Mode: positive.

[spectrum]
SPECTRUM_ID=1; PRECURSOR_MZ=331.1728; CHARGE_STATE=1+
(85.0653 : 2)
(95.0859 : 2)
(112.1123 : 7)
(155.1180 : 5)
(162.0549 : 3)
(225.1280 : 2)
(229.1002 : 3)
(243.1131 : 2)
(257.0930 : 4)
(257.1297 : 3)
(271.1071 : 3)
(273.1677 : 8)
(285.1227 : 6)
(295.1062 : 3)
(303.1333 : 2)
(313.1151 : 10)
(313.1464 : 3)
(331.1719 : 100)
Ion formula probably C12H23N6O5+. A better scan would help confirm this. It comes off at 303 s.

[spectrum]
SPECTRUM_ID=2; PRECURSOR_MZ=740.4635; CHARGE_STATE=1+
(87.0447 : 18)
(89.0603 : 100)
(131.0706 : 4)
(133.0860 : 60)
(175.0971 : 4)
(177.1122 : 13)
[M+NH4]+ of C32H66O17, probably HO-PEG16-OH, OCCOCCOCCOCCOCCOCCOCCOCCOCCOCCOCCOCCOCCOCCOCCOCCO. Class: Organooxygen compounds. It comes off at 298 s.
Possible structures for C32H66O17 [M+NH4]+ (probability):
  HO-PEG16-OH, OCCOCCOCCOCCOCCOCCOCCOCCOCCOCCOCCOCCOCCOCCOCCOCCO (84%)
  not listed (16%)
Peaks:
  177.1122 = C8H17O4+
  131.0706 = C6H11O3+
  89.0603 = C4H9O2+
  87.0447 = C4H7O2+

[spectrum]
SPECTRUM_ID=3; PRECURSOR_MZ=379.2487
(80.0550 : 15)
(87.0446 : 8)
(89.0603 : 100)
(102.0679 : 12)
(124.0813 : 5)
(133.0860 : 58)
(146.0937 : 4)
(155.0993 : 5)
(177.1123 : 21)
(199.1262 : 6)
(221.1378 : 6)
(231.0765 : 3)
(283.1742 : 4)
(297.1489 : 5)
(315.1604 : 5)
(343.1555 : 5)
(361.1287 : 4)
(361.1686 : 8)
Ion formula probably C22H35O5+. It comes off at 298 s.
Peaks:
  87.0446 = C4H7O2+

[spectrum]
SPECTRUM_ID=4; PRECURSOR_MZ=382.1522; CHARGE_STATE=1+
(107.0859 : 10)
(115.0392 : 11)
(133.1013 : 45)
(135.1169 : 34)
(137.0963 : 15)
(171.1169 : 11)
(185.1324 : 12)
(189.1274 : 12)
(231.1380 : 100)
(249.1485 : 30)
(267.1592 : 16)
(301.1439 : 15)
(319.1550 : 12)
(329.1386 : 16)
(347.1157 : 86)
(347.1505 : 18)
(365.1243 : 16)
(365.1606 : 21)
Likely formula C15H24O8S ([M+NH4]+, ion C15H28NO8S+). It comes off at 299 s.

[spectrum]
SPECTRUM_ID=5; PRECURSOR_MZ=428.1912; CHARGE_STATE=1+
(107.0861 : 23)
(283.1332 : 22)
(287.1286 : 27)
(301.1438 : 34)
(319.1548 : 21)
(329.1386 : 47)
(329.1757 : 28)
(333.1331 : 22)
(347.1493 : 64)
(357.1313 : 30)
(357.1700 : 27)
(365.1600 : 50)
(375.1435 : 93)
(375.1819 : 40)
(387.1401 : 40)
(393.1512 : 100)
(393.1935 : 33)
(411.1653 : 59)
Likely formula C20H26O9 ([M+NH4]+, ion C20H30NO9+). It comes off at 304 s.
Peaks:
  411.1653 = C20H27O9+
  375.1435 = C20H23O7+
  365.1600 = C19H25O7+
  347.1493 = C19H23O6+
  333.1331 = C18H21O6+
  329.1386 = C19H21O5+
  319.1548 = C18H23O5+
  301.1438 = C18H21O4+
  287.1286 = C17H19O4+
  283.1332 = C18H19O3+
  107.0861 = C8H11+

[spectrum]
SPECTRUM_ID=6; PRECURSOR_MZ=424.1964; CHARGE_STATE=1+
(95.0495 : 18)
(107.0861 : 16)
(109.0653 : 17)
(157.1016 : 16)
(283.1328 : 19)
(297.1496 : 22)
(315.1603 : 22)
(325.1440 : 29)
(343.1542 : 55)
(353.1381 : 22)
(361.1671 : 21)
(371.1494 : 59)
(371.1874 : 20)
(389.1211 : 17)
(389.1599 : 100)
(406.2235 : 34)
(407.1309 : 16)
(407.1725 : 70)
Likely formula C21H26O8 ([M+NH4]+, ion C21H30NO8+). It comes off at 304 s.
Peaks:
  389.1599 = C21H25O7+
  371.1494 = C21H23O6+
  353.1381 = C21H21O5+
  343.1542 = C20H23O5+
  325.1440 = C20H21O4+
  315.1603 = C19H23O4+
  297.1496 = C19H21O3+
  283.1328 = C18H19O3+
  157.1016 = C12H13+
  109.0653 = C7H9O+
  107.0861 = C8H11+
  95.0495 = C6H7O+

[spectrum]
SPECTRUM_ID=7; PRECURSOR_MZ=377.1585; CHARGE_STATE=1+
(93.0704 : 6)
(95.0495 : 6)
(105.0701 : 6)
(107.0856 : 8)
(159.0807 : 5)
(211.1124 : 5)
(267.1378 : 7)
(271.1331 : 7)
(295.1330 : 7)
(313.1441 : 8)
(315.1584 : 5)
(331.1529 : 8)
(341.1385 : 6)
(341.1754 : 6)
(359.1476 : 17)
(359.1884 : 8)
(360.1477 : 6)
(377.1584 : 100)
Ion formula probably C20H25O7+. It comes off at 305 s.
Peaks:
  377.1584 = C20H25O7+ (precursor)
  341.1385 = C20H21O5+
  313.1441 = C19H21O4+
  295.1330 = C19H19O3+
  271.1331 = C17H19O3+
  267.1378 = C18H19O2+
  211.1124 = C15H15O+
  159.0807 = C11H11O+
  107.0856 = C8H11+
  105.0701 = C8H9+
  95.0495 = C6H7O+
  93.0704 = C7H9+

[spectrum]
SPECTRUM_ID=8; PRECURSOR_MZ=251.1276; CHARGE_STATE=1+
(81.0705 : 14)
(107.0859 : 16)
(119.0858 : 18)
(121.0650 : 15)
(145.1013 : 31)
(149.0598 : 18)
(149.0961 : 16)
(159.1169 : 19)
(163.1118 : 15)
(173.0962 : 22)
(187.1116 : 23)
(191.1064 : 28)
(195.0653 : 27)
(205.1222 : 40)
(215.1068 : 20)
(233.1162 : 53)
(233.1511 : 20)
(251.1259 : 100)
Precursor loses CH2O2 to 205.1222, C4H8 to 195.0653, C2H4O2 to 191.1064, CH2O2 + H2O to 187.1116. By mass alone: 163.1118 C11H15O+, 159.1169 C12H15+, 149.0961 C10H13O+, 121.0650 C8H9O+, 119.0858 C9H11+, 107.0859 C8H11+, 81.0705 C6H9+. Formula: undetermined. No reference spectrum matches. It comes off at 304 s.

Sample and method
Source given for the study: environmental samples
Acquired on: Q Exactive
Preparation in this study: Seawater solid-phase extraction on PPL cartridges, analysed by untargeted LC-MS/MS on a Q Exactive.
Extract: PPL solid-phase extraction
Material: coastal sea water DOM
Study: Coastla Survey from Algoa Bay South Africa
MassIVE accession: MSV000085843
